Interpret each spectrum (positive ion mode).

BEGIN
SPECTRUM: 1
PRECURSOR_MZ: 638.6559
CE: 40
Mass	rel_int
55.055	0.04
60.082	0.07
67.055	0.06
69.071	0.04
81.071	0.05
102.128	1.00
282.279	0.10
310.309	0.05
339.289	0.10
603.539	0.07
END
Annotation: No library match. Ranked ion formulas (unconfirmed): C40H84N3O2+, score 0.29. Small ions: 102.128 C6H16N+. Retention time: 9.0 min.

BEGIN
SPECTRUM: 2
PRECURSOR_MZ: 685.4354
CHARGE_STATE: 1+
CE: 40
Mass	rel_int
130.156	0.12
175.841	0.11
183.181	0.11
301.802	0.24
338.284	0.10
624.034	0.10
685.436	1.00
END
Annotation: Composition C42H63NaO4P+; not identified further. Another ion of the same compound would help confirm this. Retention time: 9.0 min.

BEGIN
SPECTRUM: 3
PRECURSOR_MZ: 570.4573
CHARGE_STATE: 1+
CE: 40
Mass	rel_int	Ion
80.949	0.23
89.061	1.00	C4H9O2+
124.951	0.23
133.087	0.74	C6H13O3+
177.113	0.32	C8H17O4+
240.875	0.22
301.808	0.73
356.258	0.29
371.229	0.72	C16H35O9+
END
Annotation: Ion C29H64NO9+, likely [M+NH4]+ of C29H60O9; structure open. Confidence 0.83. Retention time: 9.0 min.
Chance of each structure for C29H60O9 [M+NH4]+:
- CCCCCCCCCCCCCOCCOCCOCCOCCOCCOCCOCCOCCO (0.30)
- CCCCCCCCCCCC(C)OCCOCCOCCOCCOCCOCCOCCOCCO (0.08)
- CC(C)CCCCCCCCCCOCCOCCOCCOCCOCCOCCOCCOCCO (0.07)
- not listed (0.55)

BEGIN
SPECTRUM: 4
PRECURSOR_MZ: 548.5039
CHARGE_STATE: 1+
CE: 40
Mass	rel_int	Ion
53.039	0.05	C4H5+
57.071	0.11	C4H9+
107.050	1.00	C7H7O+
116.905	0.05
149.060	0.43	C9H9O2+
163.112	0.14	C11H15O+
167.071	0.17	C9H11O3+
171.794	0.06
205.124	0.06	C13H17O2+
301.804	0.11
419.353	0.14
END
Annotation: Likely Irganox 1076, CCCCCCCCCCCCCCCCCCOC(=O)CCc1cc(C(C)(C)C)c(O)c(C(C)(C)C)c1 or a close isomer (C35H62O3, [M+NH4]+). Class: Fatty Acyls. Confidence 0.80. Retention time: 9.0 min.
Chance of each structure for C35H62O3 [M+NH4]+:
- Irganox 1076, CCCCCCCCCCCCCCCCCCOC(=O)CCc1cc(C(C)(C)C)c(O)c(C(C)(C)C)c1 (0.80)
- not listed (0.20)

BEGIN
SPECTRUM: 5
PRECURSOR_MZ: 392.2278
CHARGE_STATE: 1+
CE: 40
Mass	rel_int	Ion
69.034	0.10	C4H5O+
113.060	1.00	C6H9O2+
END
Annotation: [M+NH4]+ of C18H30O8; a weak lead is C=C(C)C(=O)OCCOCCOCCOCCOCCOC(=O)C(=C)C or something close to it. Class: Carboxylic acids and derivatives. Confidence 0.52. Retention time: 9.0 min.
Chance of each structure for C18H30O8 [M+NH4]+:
- C=C(C)C(=O)OCCOCCOCCOCCOCCOC(=O)C(=C)C (0.32)
- not listed (0.68)

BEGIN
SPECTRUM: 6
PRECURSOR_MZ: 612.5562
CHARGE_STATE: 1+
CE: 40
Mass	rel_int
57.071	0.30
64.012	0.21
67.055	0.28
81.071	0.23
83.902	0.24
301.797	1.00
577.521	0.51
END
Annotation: Composition C37H74NO5+; not identified further. A better scan would help confirm this. Much of the strong signal is not assigned to this ion. Retention time: 9.0 min.

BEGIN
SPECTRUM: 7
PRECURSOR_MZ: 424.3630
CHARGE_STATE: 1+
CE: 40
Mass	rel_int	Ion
88.113	1.00
89.061	0.13
155.842	0.05
239.150	0.16	C10H23O6+
301.778	0.18
339.153	0.06
END
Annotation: Best ion formula, uncertain: C22H50NO6+. Confidence 0.87. Retention time: 9.0 min.

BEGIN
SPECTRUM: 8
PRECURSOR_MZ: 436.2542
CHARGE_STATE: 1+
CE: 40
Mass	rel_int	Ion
69.034	0.11	C4H5O+
113.060	1.00	C6H9O2+
301.810	0.04
END
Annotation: [M+NH4]+ of C20H34O9; best candidate, uncertain: C=C(C)C(=O)OCCOCCOCCOCCOCCOCCOC(=O)C(=C)C. Confidence 0.68. Retention time: 9.0 min.
Chance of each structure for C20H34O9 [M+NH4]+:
- C=C(C)C(=O)OCCOCCOCCOCCOCCOCCOC(=O)C(=C)C (0.68)
- not listed (0.32)

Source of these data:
Acquired on: Thermo Q Exactive HF hybrid Orbitrap
Run type: blank
Data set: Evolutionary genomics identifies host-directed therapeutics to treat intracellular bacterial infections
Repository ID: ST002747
